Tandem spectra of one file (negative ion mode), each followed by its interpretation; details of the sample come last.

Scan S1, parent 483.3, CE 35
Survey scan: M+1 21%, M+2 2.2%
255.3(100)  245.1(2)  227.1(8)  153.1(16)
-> Best ion formula, uncertain: C22H44O9P-. A better scan would help confirm this. Retention 41.4 min.

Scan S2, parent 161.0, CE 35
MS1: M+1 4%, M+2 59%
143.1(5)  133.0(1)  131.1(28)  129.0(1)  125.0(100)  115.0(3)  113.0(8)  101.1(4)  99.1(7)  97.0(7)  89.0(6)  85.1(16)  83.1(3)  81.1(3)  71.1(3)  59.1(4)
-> Best ion formula, uncertain: C6H3Cl2O-. A better scan would help confirm this. Estimated probability 0.79. Retention 41.5 min.

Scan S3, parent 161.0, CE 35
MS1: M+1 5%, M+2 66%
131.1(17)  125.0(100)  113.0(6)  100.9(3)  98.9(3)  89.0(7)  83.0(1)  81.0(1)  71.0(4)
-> Best ion formula, uncertain: C6H3Cl2O-. A better scan would help confirm this. Retention 41.5 min.

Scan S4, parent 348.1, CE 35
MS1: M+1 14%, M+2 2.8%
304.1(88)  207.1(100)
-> Tentatively Ampicillin, CC1(C)SC2C(NC(=O)C(N)c3ccccc3)C(=O)N2C1C(=O)O or a related isomer (C16H19N3O4S, [M-H]-). Estimated probability 0.64. Retention 41.4 min.
Candidates for C16H19N3O4S [M-H]-, with the chance of each: Ampicillin, CC1(C)SC2C(NC(=O)C(N)c3ccccc3)C(=O)N2C1C(=O)O: 0.49; Penicillin T, CC1(C)SC2C(NC(=O)Cc3ccc(N)cc3)C(=O)N2C1C(=O)O: 0.05; not listed: 0.46

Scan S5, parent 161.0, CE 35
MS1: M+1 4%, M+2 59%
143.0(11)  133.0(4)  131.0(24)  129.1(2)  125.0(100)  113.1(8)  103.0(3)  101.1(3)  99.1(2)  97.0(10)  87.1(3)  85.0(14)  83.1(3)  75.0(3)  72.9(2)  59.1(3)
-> Best ion formula, uncertain: C6H3Cl2O-. A better scan would help confirm this. Retention 41.4 min.

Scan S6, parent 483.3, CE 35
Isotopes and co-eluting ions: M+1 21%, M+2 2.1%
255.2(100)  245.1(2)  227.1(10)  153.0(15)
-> A weak lead: LPG 16:0, C22H45O9P, [M-H]-. A better scan would help confirm this. Estimated probability 0.67. Retention 41.5 min.

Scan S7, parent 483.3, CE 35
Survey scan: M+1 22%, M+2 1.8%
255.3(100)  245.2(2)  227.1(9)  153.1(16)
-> Best ion formula, uncertain: C22H44O9P-. A better scan would help confirm this. Retention 41.4 min.

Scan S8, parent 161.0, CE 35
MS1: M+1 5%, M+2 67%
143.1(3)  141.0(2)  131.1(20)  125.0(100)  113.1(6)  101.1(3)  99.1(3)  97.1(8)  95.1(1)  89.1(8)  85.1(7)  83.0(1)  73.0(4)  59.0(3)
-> Best ion formula, uncertain: C6H3Cl2O-. A better scan would help confirm this. Retention 41.5 min.

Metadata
Listed for the study as a whole: Jatropha curcas, blank sample
Mass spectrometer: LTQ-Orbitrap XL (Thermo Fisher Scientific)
Sample: tissue: fruit; organism: Jatropha curcas; isolate: KDRI2022_SE15_JC0004
Data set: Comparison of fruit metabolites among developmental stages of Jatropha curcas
